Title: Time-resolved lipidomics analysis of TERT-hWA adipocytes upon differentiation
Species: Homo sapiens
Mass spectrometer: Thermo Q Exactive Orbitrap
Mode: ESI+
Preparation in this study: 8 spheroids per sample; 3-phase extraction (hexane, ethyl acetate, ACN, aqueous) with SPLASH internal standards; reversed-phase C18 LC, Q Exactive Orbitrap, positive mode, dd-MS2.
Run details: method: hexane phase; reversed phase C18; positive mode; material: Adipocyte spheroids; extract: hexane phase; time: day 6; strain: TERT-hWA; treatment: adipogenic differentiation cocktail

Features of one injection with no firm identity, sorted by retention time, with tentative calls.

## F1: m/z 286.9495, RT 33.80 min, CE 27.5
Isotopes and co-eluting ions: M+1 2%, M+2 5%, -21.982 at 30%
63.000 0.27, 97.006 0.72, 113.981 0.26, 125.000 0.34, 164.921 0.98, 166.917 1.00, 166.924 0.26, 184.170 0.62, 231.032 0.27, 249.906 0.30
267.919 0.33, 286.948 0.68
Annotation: Reads as inorganic or metal-containing ion. This scan alone may not settle the call. Confidence 0.78.

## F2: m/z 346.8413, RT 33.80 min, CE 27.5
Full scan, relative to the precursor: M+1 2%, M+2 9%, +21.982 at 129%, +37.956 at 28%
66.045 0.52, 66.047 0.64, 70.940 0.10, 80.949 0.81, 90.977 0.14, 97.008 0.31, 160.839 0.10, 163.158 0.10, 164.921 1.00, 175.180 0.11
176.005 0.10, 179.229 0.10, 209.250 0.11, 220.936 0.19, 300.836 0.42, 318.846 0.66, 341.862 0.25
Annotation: Reads as inorganic or metal-containing ion. Confidence 0.80.

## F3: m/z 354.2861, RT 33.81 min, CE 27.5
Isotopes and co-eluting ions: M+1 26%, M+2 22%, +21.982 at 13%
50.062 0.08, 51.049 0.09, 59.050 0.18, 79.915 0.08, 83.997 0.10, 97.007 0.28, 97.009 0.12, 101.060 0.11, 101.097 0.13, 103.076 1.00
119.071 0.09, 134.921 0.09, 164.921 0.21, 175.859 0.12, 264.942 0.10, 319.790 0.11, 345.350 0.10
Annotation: Tentatively CCCCOCCOCCOCOCCOCCOCCCC (C17H36O6, [M+NH4]+). This scan alone may not settle the call. Confidence 0.56.
Peak formulas, by exact mass: 59.050 C3H7O+ | 101.060 C5H9O2+ | 101.097 C6H13O+ | 103.076 C5H11O2+ | 119.071 C5H11O3+
Candidates for C17H36O6 [M+NH4]+, with the chance of each: CCCCOCCOCCOCOCCOCCOCCCC 0.56 | not listed 0.44

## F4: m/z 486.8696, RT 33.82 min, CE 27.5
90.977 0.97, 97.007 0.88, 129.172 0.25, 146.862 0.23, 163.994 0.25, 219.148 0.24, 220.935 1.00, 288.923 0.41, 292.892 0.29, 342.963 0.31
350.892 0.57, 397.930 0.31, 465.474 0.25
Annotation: Reads as inorganic or metal-containing ion. Confidence 0.80.

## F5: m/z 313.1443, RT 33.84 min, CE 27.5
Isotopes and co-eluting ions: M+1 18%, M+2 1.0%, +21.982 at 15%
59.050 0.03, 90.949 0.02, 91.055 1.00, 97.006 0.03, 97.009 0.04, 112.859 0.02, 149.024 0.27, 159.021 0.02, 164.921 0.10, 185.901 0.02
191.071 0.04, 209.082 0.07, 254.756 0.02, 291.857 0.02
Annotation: Likely Benzyl butyl phthalate, CCCCOC(=O)c1ccccc1C(=O)OCc1ccccc1 or a close isomer (C19H20O4, [M+H]+). Class: Benzene and substituted derivatives. Confidence 0.81.
Peak formulas, by exact mass: 91.055 C7H7+ | 149.024 C8H5O3+ | 209.082 C11H13O4+
Candidates for C19H20O4 [M+H]+, with the chance of each: Benzyl butyl phthalate, CCCCOC(=O)c1ccccc1C(=O)OCc1ccccc1 0.81 | not listed 0.19

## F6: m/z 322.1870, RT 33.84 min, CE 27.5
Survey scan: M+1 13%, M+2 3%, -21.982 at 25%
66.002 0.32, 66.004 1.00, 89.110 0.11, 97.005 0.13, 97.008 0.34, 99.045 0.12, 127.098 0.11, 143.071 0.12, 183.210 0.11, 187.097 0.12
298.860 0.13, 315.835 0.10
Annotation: Small ions: 143.071 C7H11O3+, 127.098 C5H11N4+, 99.045 C5H7O2+.

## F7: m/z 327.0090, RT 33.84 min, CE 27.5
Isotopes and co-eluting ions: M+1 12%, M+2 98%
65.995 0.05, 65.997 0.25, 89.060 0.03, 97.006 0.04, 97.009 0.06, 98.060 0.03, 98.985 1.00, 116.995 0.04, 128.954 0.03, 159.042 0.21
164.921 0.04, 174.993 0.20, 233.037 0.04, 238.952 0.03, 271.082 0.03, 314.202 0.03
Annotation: Tentative composition C9H19Cl3O4P+.

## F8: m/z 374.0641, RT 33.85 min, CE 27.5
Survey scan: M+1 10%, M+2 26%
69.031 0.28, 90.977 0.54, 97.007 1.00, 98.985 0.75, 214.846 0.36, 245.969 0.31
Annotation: Reads as inorganic or metal-containing ion. Confidence 0.65.

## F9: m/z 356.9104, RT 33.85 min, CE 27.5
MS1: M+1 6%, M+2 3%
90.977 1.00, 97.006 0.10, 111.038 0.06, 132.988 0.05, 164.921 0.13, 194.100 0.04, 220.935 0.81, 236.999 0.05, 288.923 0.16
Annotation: Reads as inorganic or metal-containing ion. This scan alone may not settle the call. Confidence 0.78.

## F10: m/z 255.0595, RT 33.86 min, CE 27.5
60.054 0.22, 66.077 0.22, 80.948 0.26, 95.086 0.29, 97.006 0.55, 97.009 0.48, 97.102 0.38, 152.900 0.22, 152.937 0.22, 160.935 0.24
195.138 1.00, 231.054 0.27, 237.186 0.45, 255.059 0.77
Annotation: Unknown. The spectrum may be mixed.

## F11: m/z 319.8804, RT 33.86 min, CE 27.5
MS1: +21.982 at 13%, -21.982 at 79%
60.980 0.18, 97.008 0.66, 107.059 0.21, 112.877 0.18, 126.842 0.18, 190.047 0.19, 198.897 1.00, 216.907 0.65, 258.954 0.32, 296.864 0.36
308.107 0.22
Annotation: Reads as inorganic or metal-containing ion. Confidence 0.80.

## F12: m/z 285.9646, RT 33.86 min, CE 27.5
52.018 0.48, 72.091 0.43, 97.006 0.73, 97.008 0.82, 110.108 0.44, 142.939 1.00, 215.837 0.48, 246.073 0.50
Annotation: Reads as inorganic or metal-containing ion. This scan alone may not settle the call. Confidence 0.78. The spectrum may be mixed.

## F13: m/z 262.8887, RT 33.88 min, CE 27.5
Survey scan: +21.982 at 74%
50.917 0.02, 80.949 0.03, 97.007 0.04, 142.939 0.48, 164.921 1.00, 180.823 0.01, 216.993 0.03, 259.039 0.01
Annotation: Reads as inorganic or metal-containing ion. Confidence 0.80.

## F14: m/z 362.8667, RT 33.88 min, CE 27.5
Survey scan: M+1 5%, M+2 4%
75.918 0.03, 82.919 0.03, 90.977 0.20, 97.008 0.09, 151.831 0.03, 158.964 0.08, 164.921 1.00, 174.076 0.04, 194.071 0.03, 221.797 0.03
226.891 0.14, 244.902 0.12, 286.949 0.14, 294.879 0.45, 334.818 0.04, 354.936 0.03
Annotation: Reads as inorganic or metal-containing ion. Confidence 0.80.

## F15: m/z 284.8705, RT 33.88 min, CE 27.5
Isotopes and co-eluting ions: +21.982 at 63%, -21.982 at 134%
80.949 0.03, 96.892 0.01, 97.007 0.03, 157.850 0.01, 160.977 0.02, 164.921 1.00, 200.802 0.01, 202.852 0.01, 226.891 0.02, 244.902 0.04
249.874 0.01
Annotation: Reads as inorganic or metal-containing ion. Confidence 0.80.

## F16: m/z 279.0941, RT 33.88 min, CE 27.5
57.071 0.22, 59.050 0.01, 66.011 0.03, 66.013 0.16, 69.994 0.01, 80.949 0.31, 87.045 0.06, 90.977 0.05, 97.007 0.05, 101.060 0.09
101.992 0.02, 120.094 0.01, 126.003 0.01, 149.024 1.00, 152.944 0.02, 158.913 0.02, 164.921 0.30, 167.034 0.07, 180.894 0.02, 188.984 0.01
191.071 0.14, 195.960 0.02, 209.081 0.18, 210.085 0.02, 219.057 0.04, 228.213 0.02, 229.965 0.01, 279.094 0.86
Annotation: Tentative composition C18H16OP+. Much of the strong signal is not assigned to this ion. The spectrum may be mixed.

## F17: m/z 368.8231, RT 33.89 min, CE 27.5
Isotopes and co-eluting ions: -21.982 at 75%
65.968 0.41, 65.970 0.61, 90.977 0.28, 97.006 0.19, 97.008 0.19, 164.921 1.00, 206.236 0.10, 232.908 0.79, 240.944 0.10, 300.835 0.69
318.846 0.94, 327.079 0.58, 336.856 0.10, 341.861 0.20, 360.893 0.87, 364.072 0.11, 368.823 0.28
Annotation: Reads as inorganic or metal-containing ion. Confidence 0.80.

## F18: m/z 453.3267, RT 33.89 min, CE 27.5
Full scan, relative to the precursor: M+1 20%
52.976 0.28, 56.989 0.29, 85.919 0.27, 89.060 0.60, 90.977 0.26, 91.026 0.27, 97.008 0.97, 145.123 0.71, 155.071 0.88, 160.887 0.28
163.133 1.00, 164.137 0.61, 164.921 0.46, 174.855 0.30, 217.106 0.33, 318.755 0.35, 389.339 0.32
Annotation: Tentative composition C22H46NO8+. The selected precursor is its M+1 isotope peak.

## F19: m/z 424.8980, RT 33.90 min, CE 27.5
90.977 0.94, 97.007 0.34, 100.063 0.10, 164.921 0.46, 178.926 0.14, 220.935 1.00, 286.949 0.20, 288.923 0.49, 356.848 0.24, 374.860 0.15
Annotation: Reads as inorganic or metal-containing ion. This scan alone may not settle the call. Confidence 0.78. The spectrum may be mixed.
